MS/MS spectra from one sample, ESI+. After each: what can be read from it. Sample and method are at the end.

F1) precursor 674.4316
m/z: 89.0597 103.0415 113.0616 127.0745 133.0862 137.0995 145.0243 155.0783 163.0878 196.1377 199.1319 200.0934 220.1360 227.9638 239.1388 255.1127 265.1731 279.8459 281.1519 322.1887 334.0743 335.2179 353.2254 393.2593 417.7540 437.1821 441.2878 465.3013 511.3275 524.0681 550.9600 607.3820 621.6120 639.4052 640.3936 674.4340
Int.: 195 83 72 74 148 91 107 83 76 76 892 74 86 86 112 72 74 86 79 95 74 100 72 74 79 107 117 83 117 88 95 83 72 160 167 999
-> C31H64NO14+; most likely C31H60O14 as [M+NH4]+. No structure assigned. This scan alone may not settle the call. It comes off at 250 s.
Peaks:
  m/z 89.0597 C4H9O2+
  m/z 127.0745 C7H11O2+
  m/z 133.0862 C6H13O3+
  m/z 199.1319 C11H19O3+
  m/z 281.1519 C19H21O2+
  m/z 334.0743 C12H16NO10+
  m/z 353.2254 C27H29+
  m/z 511.3275 C28H47O8+
  m/z 674.4340 C31H64NO14+ (precursor)

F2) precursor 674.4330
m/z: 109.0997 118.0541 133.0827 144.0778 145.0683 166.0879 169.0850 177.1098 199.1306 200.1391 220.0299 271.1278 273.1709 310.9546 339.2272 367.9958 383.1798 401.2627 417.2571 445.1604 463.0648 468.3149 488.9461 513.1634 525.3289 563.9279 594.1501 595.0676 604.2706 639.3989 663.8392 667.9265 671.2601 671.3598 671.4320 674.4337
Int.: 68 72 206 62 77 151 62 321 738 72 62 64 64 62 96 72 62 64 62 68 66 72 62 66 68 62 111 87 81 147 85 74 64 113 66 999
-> Best ion formula, uncertain: C31H64NO14+. This scan alone may not settle the call. Some main peaks are unassigned, so the spectrum may be mixed. It comes off at 251 s.

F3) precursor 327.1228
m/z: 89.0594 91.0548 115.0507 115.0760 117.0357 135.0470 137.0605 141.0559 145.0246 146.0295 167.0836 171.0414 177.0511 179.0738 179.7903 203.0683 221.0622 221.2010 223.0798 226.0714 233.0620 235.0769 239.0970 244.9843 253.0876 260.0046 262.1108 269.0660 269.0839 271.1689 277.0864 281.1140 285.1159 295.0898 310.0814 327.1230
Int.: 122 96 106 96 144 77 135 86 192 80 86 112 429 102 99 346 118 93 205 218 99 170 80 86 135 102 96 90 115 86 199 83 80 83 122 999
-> Best ion formula, uncertain: C19H19O5+. This scan alone may not settle the call. It comes off at 251 s.

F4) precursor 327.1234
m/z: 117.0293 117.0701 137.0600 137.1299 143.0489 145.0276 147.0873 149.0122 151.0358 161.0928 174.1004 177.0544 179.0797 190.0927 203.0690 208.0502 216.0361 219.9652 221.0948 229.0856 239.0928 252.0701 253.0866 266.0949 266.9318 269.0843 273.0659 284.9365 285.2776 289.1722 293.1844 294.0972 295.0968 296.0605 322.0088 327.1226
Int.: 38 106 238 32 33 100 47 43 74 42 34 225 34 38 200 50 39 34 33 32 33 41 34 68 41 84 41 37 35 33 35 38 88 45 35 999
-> C19H19O5+; most likely C19H18O5 as [M+H]+. No structure assigned. It comes off at 253 s.
Peaks:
  m/z 117.0701 C9H9+
  m/z 137.0600 C8H9O2+
  m/z 143.0489 C10H7O+
  m/z 145.0276 C9H5O2+
  m/z 177.0544 C10H9O3+
  m/z 203.0690 C12H11O3+
  m/z 208.0502 C14H8O2+•
  m/z 221.0948 C16H13O+
  m/z 229.0856 C14H13O3+ (C5H6O2 lost)
  m/z 253.0866 C16H13O3+ (C3H6O2 lost)
  m/z 266.0949 C17H14O3+•
  m/z 295.0968 C18H15O4+ (CH4O lost)
  m/z 327.1226 C19H19O5+ (precursor)
Structure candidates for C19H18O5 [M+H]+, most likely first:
  1,5-Bis(4-hydroxy-3-methoxyphenyl)-1,4-pentadien-3-one, COc1cc(C=CC(=O)C=Cc2ccc(O)c(OC)c2)ccc1O, p=31%
  C=Cc1ccc(OC(=O)C=Cc2ccc(O)c(OC)c2)c(OC)c1, p=5%
  1,5-bis(3-hydroxy-4-methoxyphenyl)penta-1,4-dien-3-one, COc1ccc(C=CC(=O)C=Cc2ccc(OC)c(O)c2)cc1O, p=5%
  COc1ccc(C=CC(=O)C=Cc2ccc(O)c(OC)c2)cc1O, p=4%
  other, p=55%

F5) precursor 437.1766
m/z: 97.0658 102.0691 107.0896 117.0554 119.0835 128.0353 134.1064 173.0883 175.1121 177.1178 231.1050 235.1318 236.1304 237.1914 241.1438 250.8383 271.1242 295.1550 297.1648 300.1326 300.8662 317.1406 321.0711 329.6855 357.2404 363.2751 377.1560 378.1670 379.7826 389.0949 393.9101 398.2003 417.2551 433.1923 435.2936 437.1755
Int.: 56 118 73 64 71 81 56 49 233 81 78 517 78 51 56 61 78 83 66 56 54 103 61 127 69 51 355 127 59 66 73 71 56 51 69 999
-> Best ion formula, uncertain: C20H30NaO9+. This scan alone may not settle the call. It comes off at 253 s.
Peaks:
  m/z 117.0554 C5H9O3+
  m/z 175.1121 C12H15O+
  m/z 235.1318 C14H19O3+
  m/z 241.1438 C13H21O4+
  m/z 295.1550 C16H23O5+
  m/z 297.1648 C14H26NaO5+
  m/z 300.1326 C16H21NaO4+•
  m/z 377.1560 C18H26NaO7+ (C2H4O2 lost)
  m/z 378.1670 C20H26O7+•
  m/z 437.1755 C20H30NaO9+ (precursor)

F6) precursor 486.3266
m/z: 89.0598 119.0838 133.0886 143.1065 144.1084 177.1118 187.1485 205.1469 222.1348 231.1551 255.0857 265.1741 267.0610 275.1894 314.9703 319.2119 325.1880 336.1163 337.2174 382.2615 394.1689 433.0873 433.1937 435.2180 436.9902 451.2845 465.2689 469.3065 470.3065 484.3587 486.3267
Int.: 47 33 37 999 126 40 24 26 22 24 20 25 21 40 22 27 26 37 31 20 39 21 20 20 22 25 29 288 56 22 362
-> Best ion formula, uncertain: C22H48NO10+. This ion alone may not settle the call. It comes off at 254 s.
Peaks:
  m/z 89.0598 C4H9O2+
  m/z 143.1065 C8H15O2+
  m/z 177.1118 C8H17O4+
  m/z 486.3267 C22H48NO10+ (precursor)

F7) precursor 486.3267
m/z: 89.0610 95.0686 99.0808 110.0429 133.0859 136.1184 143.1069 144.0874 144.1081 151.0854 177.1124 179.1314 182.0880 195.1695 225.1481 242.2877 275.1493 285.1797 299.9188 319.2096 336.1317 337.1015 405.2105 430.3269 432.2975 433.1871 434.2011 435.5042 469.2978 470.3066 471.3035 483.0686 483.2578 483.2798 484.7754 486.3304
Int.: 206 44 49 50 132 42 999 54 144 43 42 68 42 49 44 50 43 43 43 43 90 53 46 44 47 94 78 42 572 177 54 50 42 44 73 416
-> C22H48NO10+; most likely C22H44O10 as [M+NH4]+. No structure assigned. This scan alone may not settle the call. It comes off at 254 s.
Peaks:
  m/z 99.0808 C6H11O+
  m/z 133.0859 C6H13O3+
  m/z 143.1069 C8H15O2+
  m/z 177.1124 C8H17O4+
  m/z 225.1481 C13H21O3+
  m/z 469.2978 C22H45O10+ (NH3 lost)
  m/z 486.3304 C22H48NO10+ (precursor)
Structure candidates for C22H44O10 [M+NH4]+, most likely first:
  CCCCCC(=O)OCCOCCOCCOCCOCCOCCOCCOCCO, p=37%
  other, p=63%

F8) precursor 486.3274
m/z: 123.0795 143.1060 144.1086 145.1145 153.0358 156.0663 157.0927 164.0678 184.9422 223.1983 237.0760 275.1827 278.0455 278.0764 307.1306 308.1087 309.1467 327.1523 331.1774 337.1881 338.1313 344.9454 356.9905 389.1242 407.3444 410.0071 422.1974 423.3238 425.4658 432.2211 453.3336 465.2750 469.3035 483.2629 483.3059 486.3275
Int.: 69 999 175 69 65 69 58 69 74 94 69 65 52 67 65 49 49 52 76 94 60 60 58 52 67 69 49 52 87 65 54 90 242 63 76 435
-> Best ion formula, uncertain: C22H48NO10+. This ion alone may not settle the call. It comes off at 255 s.
Peaks:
  m/z 123.0795 C8H11O+
  m/z 143.1060 C8H15O2+
  m/z 237.0760 C12H13O5+
  m/z 486.3275 C22H48NO10+ (precursor)

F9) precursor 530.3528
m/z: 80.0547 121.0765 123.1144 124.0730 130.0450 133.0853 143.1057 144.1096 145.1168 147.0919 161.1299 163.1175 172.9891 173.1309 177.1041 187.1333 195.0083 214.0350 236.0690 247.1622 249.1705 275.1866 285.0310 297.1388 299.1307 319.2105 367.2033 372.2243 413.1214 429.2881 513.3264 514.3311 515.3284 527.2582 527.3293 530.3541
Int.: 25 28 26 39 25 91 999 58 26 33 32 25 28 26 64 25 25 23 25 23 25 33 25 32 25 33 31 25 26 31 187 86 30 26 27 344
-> [M+NH4]+ of C24H48O11; best candidate, uncertain: CCCCCC(=O)OCCOCCOCCOCCOCCOCCOCCOCCOCCO. Likely class: Fatty Acyls. It comes off at 256 s.
Peaks:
  m/z 133.0853 C6H13O3+
  m/z 143.1057 C8H15O2+
  m/z 513.3264 C24H49O11+ (NH3 lost)
  m/z 530.3541 C24H52NO11+ (precursor)
Structure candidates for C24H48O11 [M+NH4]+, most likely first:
  CCCCCC(=O)OCCOCCOCCOCCOCCOCCOCCOCCOCCO, p=68%
  other, p=32%

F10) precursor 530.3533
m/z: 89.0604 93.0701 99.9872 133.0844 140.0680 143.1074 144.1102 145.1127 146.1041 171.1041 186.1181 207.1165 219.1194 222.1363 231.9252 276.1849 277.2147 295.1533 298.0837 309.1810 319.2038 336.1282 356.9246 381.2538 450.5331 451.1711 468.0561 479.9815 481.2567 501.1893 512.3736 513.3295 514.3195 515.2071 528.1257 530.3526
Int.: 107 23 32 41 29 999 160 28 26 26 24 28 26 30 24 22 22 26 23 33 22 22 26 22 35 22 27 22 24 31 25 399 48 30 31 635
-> Ion formula C24H52NO11+; adduct and structure open. This scan alone may not settle the call. It comes off at 257 s.

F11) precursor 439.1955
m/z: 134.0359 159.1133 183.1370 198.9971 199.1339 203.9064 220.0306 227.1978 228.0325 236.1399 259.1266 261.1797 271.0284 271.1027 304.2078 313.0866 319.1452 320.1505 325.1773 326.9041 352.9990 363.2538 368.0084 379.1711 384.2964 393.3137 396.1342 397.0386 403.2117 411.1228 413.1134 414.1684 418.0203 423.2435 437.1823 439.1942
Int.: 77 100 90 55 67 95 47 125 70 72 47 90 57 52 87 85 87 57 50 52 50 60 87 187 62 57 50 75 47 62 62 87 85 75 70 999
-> Ion formula C20H32NaO9+; adduct and structure open. This scan alone may not settle the call. It comes off at 257 s.

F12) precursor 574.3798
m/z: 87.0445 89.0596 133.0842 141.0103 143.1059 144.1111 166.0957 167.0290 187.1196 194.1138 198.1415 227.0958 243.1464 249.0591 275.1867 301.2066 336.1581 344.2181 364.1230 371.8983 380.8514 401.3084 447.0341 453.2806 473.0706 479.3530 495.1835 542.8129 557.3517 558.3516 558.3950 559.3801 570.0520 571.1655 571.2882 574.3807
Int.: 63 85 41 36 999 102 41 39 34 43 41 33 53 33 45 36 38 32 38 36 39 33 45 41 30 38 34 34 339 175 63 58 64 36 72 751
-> Ion formula C26H56NO12+; adduct and structure open. This scan alone may not settle the call. It comes off at 258 s.
Peaks:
  m/z 87.0445 C4H7O2+
  m/z 89.0596 C4H9O2+
  m/z 143.1059 C8H15O2+
  m/z 557.3517 C26H53O12+ (NH3 lost)
  m/z 574.3807 C26H56NO12+ (precursor)

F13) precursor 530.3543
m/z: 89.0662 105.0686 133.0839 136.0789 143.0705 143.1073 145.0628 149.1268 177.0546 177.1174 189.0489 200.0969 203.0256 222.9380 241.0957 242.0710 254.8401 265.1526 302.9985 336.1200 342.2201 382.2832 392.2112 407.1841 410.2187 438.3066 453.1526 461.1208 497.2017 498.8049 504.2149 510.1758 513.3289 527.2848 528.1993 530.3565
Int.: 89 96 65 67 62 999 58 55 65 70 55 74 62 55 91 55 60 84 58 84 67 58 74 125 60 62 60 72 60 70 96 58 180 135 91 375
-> [M+NH4]+ of C24H48O11; best candidate, uncertain: CCCCCC(=O)OCCOCCOCCOCCOCCOCCOCCOCCOCCO. Likely class: Fatty Acyls. This scan alone may not settle the call. It comes off at 258 s.
Peaks:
  m/z 143.0705 C7H11O3+
  m/z 143.1073 C8H15O2+
  m/z 177.0546 C10H9O3+
  m/z 438.3066 C21H44NO8+ (C3H8O3 lost)
  m/z 513.3289 C24H49O11+ (NH3 lost)
  m/z 530.3565 C24H52NO11+ (precursor)
Structure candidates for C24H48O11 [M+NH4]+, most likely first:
  CCCCCC(=O)OCCOCCOCCOCCOCCOCCOCCOCCOCCO, p=67%
  other, p=33%

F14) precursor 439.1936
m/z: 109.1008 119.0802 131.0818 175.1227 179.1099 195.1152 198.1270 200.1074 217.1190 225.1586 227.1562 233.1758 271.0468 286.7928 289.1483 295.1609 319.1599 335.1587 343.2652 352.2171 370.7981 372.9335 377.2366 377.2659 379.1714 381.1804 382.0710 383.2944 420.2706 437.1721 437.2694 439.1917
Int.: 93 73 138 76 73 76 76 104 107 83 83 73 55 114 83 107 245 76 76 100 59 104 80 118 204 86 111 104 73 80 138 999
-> Best ion formula, uncertain: C20H32NaO9+. This scan alone may not settle the call. It comes off at 259 s.

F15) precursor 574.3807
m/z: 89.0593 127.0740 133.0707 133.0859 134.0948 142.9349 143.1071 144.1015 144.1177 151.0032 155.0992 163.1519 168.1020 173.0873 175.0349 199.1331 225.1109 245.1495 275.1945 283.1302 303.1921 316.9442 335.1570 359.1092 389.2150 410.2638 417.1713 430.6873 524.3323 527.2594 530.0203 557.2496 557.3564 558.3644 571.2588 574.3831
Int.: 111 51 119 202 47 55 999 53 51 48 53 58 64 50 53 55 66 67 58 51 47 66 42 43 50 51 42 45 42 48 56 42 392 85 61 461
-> Best ion formula, uncertain: C26H56NO12+. It comes off at 260 s.
Peaks:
  m/z 89.0593 C4H9O2+
  m/z 133.0859 C6H13O3+
  m/z 143.1071 C8H15O2+
  m/z 144.1015 C7H14NO2+
  m/z 168.1020 C9H14NO2+
  m/z 199.1331 C11H19O3+
  m/z 225.1109 C12H17O4+
  m/z 574.3831 C26H56NO12+ (precursor)

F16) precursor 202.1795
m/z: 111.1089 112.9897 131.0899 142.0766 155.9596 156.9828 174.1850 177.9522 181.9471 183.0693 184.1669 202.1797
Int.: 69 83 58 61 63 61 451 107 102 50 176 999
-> C11H24NO2+; most likely C11H23NO2 as [M+H]+. No structure assigned. It comes off at 261 s.

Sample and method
Organism or sample type: Homo sapiens
Instrument: maXis
Study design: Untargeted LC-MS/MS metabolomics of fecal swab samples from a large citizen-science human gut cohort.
Clinical group: healthy
Extract: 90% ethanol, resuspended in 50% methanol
Material: feces
Study: AmericanGut3K dataset
Keywords: Fecal
